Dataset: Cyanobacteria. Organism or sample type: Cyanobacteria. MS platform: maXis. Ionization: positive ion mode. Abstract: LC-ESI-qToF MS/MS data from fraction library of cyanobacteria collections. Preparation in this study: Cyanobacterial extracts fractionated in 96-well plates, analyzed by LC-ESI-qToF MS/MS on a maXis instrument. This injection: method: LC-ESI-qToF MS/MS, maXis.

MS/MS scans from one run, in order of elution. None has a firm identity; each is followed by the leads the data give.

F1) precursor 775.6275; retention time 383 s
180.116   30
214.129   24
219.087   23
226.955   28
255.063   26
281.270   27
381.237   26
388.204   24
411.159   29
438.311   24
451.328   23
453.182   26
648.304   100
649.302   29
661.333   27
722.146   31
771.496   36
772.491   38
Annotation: Ion formula probably C42H88NaO10+. This ion alone may not settle the call.

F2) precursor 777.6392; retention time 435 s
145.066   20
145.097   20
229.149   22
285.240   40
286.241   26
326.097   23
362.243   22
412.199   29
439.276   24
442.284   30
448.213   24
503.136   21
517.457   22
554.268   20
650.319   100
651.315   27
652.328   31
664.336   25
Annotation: Ion formula probably C51H85O5+.

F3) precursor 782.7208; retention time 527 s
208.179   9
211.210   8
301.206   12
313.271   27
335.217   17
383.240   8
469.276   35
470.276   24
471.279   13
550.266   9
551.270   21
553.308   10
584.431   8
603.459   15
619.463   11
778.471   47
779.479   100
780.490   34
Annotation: Ion formula probably C48H96NO6+.

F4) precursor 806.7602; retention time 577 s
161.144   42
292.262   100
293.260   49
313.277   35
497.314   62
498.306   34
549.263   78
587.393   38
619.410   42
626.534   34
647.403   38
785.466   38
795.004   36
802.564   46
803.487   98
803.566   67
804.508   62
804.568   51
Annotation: Ion formula probably C51H100NO5+. Some main peaks are unassigned, so the spectrum may be mixed.

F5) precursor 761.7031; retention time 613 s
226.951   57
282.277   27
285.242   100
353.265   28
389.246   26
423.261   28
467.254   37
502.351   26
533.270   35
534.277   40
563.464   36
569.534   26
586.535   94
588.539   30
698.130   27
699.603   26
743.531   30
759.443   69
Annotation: Ion formula probably C49H93O5+.

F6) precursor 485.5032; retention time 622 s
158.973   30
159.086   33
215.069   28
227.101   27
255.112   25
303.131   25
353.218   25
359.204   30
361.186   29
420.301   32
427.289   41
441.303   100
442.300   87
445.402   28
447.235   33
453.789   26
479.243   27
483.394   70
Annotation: Ion formula probably C33H66Na+. This ion alone may not settle the call.

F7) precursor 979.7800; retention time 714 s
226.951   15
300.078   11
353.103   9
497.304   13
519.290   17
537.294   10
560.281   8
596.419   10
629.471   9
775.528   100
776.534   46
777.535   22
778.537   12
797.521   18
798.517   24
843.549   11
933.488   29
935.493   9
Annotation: Ion formula probably C63H104NaO6+. This ion alone may not settle the call. Some main peaks are unassigned, so the spectrum may be mixed.

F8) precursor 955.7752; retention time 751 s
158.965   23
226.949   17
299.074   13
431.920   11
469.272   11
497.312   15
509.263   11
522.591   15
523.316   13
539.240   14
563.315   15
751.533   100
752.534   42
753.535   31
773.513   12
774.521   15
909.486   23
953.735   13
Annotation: Ion formula probably C63H103O6+. Some main peaks are unassigned, so the spectrum may be mixed.
